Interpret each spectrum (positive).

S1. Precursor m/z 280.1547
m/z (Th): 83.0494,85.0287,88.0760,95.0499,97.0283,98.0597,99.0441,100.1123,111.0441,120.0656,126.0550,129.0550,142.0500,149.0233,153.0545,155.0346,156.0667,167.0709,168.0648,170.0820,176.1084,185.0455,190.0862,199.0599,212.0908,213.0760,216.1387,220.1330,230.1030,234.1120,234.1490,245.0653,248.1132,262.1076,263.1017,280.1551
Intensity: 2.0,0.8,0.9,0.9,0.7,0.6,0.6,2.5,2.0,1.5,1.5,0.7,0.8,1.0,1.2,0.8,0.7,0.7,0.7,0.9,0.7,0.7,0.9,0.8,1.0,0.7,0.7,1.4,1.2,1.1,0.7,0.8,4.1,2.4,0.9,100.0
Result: Tentative composition C15H22NO4+. Observed at 1.3 min.
Peaks: 83.0494 C5H7O+ | 85.0287 C4H5O2+ | 88.0760 C4H10NO+ | 95.0499 C6H7O+ | 97.0283 C5H5O2+ | 98.0597 C5H8NO+ | 99.0441 C5H7O2+ | 100.1123 C6H14N+ | 111.0441 C6H7O2+ | 120.0656 C4H10NO3+ | 126.0550 C6H8NO2+ | 129.0550 C6H9O3+ | 142.0500 C6H8NO3+ | 149.0233 C8H5O3+ | 153.0545 C8H9O3+ | 155.0346 C7H7O4+ | 167.0709 C9H11O3+ | 168.0648 C8H10NO3+ | 170.0820 C8H12NO3+ | 190.0862 C11H12NO2+ | 216.1387 C14H18NO+ | 220.1330 C13H18NO2+ | 234.1120 C13H16NO3+ | 234.1490 C14H20NO2+ | 280.1551 C15H22NO4+ precursor

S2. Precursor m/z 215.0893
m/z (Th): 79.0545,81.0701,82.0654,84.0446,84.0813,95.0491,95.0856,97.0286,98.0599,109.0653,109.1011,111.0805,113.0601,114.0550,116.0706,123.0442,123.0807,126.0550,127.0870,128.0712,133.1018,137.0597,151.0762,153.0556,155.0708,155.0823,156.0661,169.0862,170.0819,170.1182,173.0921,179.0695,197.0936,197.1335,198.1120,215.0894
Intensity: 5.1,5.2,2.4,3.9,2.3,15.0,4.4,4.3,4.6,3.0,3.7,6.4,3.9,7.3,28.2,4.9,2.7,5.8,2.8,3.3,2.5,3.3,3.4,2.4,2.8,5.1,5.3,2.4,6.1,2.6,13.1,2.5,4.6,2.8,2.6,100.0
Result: Likely formula C8H16O5 ([M+Na]+, ion C8H16NaO5+). Observed at 1.2 min.

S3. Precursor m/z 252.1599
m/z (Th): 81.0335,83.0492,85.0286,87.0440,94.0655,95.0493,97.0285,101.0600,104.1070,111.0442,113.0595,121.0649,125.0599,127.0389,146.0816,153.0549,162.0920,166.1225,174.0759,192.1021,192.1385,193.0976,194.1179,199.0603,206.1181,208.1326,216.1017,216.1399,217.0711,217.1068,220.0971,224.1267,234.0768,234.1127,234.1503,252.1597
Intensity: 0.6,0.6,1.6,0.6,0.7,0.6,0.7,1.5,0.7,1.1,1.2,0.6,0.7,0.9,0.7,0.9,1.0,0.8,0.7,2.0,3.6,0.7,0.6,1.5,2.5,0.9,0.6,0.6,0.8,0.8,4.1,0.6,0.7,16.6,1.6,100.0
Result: Tentative composition C14H22NO3+. Observed at 1.3 min.

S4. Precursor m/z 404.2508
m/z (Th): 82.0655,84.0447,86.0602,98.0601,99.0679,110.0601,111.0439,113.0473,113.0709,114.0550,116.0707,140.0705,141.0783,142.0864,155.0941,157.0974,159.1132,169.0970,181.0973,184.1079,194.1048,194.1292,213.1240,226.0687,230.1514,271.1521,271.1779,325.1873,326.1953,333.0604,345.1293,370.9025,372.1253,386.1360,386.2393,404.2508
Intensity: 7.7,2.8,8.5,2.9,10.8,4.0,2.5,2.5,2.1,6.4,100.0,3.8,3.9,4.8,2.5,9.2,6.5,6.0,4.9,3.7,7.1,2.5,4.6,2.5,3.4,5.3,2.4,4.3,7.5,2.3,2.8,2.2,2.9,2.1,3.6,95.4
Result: Tentative formulas, best first: C17H34N5O6+ 0.83. The first would be C17H33N5O6 as [M+H]+. Under C17H34N5O6+: fragments: 325.1873 C15H25N4O4+, 213.1240 C10H17N2O3+, 181.0973 C9H13N2O2+, 169.0970 C8H13N2O2+, 159.1132 C7H15N2O2+, 157.0974 C7H13N2O2+, 142.0864 C7H12NO2+, 116.0707 C5H10NO2+, 114.0550 C5H8NO2+, 86.0602 C4H8NO+, 82.0655 C5H8N+. Observed at 1.0 min.

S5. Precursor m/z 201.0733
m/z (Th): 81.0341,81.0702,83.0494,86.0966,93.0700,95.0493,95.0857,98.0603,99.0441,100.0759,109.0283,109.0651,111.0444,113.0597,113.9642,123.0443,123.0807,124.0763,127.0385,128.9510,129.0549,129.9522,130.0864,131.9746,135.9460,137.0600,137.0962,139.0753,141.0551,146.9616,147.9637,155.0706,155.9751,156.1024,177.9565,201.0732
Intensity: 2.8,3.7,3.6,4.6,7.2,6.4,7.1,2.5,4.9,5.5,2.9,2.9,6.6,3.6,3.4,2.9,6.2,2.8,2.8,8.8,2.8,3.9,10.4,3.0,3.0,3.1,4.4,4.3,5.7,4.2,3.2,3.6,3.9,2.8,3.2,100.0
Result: Small ions: 129.0549 C6H9O3+, 98.0603 C5H8NO+. Observed at 1.3 min.

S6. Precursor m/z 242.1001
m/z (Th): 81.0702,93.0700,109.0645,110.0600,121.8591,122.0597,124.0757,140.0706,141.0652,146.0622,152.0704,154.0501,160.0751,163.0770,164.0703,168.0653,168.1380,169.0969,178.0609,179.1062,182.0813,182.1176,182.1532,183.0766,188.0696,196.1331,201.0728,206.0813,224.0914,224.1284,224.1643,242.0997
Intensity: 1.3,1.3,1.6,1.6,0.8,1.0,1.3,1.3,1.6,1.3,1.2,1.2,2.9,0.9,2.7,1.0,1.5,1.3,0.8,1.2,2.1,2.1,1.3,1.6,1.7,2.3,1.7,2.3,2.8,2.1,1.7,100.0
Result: Tentative composition C9H17NNaO5+. This scan alone may not settle the call. Observed at 1.5 min.

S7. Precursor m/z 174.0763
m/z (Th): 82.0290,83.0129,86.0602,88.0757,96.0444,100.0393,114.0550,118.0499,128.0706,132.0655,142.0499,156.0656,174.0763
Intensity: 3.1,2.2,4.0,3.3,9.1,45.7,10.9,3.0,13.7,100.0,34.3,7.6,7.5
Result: Likely formula C7H11NO4 ([M+H]+, ion C7H12NO4+). Observed at 1.5 min.
Peaks: 96.0444 C5H6NO+ | 100.0393 C4H6NO2+ | 114.0550 C5H8NO2+ | 128.0706 C6H10NO2+ | 132.0655 C5H10NO3+ | 142.0499 C6H8NO3+ | 156.0656 C7H10NO3+ | 174.0763 C7H12NO4+ precursor

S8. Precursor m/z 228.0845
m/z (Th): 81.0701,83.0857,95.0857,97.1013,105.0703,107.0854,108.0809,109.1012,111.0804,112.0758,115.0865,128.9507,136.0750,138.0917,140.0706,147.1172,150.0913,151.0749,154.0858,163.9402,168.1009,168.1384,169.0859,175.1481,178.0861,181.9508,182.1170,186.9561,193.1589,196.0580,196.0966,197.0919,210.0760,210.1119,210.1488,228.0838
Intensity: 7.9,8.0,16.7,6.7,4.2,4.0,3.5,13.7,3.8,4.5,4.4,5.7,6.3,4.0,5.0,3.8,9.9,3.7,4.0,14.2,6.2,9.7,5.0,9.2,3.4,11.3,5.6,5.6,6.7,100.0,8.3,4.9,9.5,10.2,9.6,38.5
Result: Likely formula C8H15NO5 ([M+Na]+, ion C8H15NNaO5+). Observed at 1.5 min.
Peaks: 81.0701 C6H9+ | 83.0857 C6H11+ | 95.0857 C7H11+ | 97.1013 C7H13+ | 105.0703 C8H9+ | 112.0758 C6H10NO+ | 136.0750 C8H10NO+ | 140.0706 C7H10NO2+ | 196.0580 C7H11NNaO4+ | 228.0838 C8H15NNaO5+ precursor

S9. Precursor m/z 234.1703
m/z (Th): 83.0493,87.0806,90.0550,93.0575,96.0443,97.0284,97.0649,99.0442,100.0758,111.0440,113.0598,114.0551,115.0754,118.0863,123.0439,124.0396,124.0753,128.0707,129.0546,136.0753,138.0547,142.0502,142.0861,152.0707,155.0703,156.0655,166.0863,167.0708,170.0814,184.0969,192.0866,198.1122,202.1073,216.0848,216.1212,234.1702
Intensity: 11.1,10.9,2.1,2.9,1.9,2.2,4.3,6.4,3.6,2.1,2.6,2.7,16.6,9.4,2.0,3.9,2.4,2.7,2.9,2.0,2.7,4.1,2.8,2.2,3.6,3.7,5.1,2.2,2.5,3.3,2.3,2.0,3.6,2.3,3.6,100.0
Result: Tentative composition C11H24NO4+. Observed at 1.0 min.
Peaks: 83.0493 C5H7O+ | 87.0806 C5H11O+ | 90.0550 C3H8NO2+ | 93.0575 C6H7N+• | 96.0443 C5H6NO+ | 97.0284 C5H5O2+ | 97.0649 C6H9O+ | 99.0442 C5H7O2+ | 100.0758 C5H10NO+ | 111.0440 C6H7O2+ | 113.0598 C6H9O2+ | 114.0551 C5H8NO2+ | 115.0754 C6H11O2+ | 118.0863 C5H12NO2+ | 123.0439 C7H7O2+ | 124.0753 C7H10NO+ | 128.0707 C6H10NO2+ | 136.0753 C8H10NO+ | 234.1702 C11H24NO4+ precursor

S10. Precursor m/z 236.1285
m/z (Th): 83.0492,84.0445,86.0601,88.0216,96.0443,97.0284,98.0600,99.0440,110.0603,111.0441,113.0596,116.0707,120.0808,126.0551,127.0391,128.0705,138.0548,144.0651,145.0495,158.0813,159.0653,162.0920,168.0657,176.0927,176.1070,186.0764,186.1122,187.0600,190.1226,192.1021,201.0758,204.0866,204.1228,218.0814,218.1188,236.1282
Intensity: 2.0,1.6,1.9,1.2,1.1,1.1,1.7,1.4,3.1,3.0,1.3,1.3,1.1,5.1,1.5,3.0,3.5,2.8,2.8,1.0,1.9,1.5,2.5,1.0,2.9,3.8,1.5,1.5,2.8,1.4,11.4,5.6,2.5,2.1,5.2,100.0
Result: The ion is C13H18NO3+. Observed at 1.2 min.
Peaks: 83.0492 C5H7O+ | 84.0445 C4H6NO+ | 86.0601 C4H8NO+ | 96.0443 C5H6NO+ | 97.0284 C5H5O2+ | 98.0600 C5H8NO+ | 99.0440 C5H7O2+ | 110.0603 C6H8NO+ | 111.0441 C6H7O2+ | 113.0596 C6H9O2+ | 116.0707 C5H10NO2+ | 120.0808 C8H10N+ | 126.0551 C6H8NO2+ | 127.0391 C6H7O3+ | 128.0705 C6H10NO2+ | 138.0548 C7H8NO2+ | 144.0651 C6H10NO3+ | 158.0813 C7H12NO3+ | 162.0920 C10H12NO+ | 168.0657 C8H10NO3+ | 176.1070 C11H14NO+ | 186.1122 C9H16NO3+ | 190.1226 C12H16NO+ | 192.1021 C11H14NO2+ | 236.1282 C13H18NO3+ precursor

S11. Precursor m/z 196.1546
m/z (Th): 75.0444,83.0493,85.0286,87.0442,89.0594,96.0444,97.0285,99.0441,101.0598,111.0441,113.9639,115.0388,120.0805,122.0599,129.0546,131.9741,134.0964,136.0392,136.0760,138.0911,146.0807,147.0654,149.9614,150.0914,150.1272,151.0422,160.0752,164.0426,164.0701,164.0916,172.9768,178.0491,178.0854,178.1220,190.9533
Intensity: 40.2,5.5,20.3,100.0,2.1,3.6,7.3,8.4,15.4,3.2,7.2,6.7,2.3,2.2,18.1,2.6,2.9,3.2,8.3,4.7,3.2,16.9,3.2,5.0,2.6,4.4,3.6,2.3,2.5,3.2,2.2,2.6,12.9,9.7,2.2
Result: Likely formula C8H18O4 ([M+NH4]+, ion C8H22NO4+). Observed at 1.1 min.
Peaks: 75.0444 C3H7O2+ | 83.0493 C5H7O+ | 85.0286 C4H5O2+ | 87.0442 C4H7O2+ | 99.0441 C5H7O2+ | 101.0598 C5H9O2+

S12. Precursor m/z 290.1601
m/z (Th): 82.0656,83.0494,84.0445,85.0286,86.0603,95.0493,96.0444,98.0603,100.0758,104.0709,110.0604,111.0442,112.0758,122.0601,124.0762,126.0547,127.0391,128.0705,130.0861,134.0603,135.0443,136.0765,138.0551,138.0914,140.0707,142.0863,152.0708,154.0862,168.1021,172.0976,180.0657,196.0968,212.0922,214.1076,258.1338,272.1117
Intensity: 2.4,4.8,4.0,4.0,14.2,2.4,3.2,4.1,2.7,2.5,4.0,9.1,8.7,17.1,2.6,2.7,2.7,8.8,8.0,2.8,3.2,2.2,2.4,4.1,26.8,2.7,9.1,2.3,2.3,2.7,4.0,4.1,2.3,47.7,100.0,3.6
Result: Likely formula C13H23NO6 ([M+H]+, ion C13H24NO6+). Observed at 1.2 min.
Peaks: 83.0494 C5H7O+ | 84.0445 C4H6NO+ | 86.0603 C4H8NO+ | 98.0603 C5H8NO+ | 111.0442 C6H7O2+ | 112.0758 C6H10NO+ | 122.0601 C7H8NO+ | 128.0705 C6H10NO2+ | 130.0861 C6H12NO2+ | 138.0914 C8H12NO+ | 140.0707 C7H10NO2+ | 152.0708 C8H10NO2+ | 196.0968 C10H14NO3+ | 214.1076 C10H16NO4+ | 258.1338 C12H20NO5+

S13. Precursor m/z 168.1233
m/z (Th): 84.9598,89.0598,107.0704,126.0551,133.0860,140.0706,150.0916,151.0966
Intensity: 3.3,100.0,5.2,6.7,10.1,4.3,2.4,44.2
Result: Likely Triethylene glycol, OCCOCCOCCO (C6H14O4, [M+NH4]+). Class: Organooxygen compounds. Observed at 1.1 min.
Structure candidates for C6H14O4 [M+NH4]+, most likely first: Triethylene glycol, OCCOCCOCCO: 81% | not listed: 19%
Peaks: 89.0598 C4H9O2+ from *CCOCCO | 107.0704 C4H11O3+ from *OCCOCCO | 133.0860 C6H13O3+ | 151.0966 C6H15O4+

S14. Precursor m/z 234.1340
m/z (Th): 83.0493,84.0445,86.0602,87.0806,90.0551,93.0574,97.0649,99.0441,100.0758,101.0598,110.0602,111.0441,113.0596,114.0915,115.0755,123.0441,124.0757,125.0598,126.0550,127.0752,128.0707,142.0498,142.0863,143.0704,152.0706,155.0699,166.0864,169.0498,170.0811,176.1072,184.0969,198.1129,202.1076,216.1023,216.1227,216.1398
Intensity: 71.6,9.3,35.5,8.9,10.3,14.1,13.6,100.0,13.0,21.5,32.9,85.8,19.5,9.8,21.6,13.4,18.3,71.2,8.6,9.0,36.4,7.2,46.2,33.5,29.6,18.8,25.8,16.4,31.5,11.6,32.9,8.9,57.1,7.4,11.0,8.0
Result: Tentatively N-(4-hydroxy-2,5-dimethoxy-6-methyloxan-3-yl)acetamide, COC1OC(C)C(OC)C(O)C1NC(C)=O or a related isomer (C10H19NO5, [M+H]+). Class: Organooxygen compounds. Observed at 1.6 min.
Peaks: 83.0493 C5H7O+ | 84.0445 C4H6NO+ | 86.0602 C4H8NO+ | 87.0806 C5H11O+ | 90.0551 C3H8NO2+ | 93.0574 C6H7N+• | 97.0649 C6H9O+ | 99.0441 C5H7O2+ | 100.0758 C5H10NO+ | 101.0598 C5H9O2+ | 110.0602 C6H8NO+ | 111.0441 C6H7O2+ | 113.0596 C6H9O2+ | 114.0915 C6H12NO+ | 115.0755 C6H11O2+ | 123.0441 C7H7O2+ | 124.0757 C7H10NO+ | 125.0598 C7H9O2+ | 126.0550 C6H8NO2+ | 127.0752 C7H11O2+ | 128.0707 C6H10NO2+ | 142.0863 C7H12NO2+ | 143.0704 C7H11O3+ | 152.0706 C8H10NO2+ | 155.0699 C8H11O3+ | 166.0864 C9H12NO2+ | 170.0811 C8H12NO3+ | 184.0969 C9H14NO3+ | 198.1129 C10H16NO3+ | 202.1076 C9H16NO4+ | 216.1227 C10H18NO4+

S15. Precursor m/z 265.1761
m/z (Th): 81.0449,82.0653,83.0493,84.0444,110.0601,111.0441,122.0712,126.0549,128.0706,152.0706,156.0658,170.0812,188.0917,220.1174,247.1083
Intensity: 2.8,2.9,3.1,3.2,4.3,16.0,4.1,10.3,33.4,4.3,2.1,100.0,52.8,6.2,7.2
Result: Likely formula C11H21NO5 ([M+NH4]+, ion C11H25N2O5+). Observed at 1.5 min.
Peaks: 110.0601 C6H8NO+ | 111.0441 C6H7O2+ | 126.0549 C6H8NO2+ | 128.0706 C6H10NO2+ | 152.0706 C8H10NO2+ | 170.0812 C8H12NO3+ | 188.0917 C8H14NO4+ | 220.1174 C9H18NO5+

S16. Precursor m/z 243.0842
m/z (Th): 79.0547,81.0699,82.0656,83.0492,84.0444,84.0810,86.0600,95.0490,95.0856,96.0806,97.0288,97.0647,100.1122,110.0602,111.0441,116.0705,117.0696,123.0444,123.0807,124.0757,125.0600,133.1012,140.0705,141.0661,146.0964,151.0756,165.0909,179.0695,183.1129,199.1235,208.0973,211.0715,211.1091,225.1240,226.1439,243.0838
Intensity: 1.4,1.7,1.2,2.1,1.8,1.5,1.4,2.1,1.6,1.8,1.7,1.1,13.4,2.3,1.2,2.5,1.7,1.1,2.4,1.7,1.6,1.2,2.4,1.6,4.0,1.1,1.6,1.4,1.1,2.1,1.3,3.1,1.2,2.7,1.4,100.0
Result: Small ions: 141.0661 C6H9N2O2+, 140.0705 C7H10NO2+, 124.0757 C7H10NO+, 117.0696 C9H9+, 110.0602 C6H8NO+, 97.0647 C6H9O+, 96.0806 C6H10N+, 95.0490 C6H7O+, 86.0600 C4H8NO+, 84.0810 C5H10N+, 84.0444 C4H6NO+, 83.0492 C5H7O+, 82.0656 C5H8N+, 81.0699 C6H9+, 79.0547 C6H7+. Observed at 1.1 min.

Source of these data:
Source given for the study: environmental samples
Instrument: Q Exactive
Preparation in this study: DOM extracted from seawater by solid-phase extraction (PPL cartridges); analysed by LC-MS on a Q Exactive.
This injection: extract: solid-phase extraction (PPL); setting: coral reef; material: coral reef seawater dissolved organic matter; method: Q Exactive LC-MS
Project: DOM - Curacao Coral Reef
MassIVE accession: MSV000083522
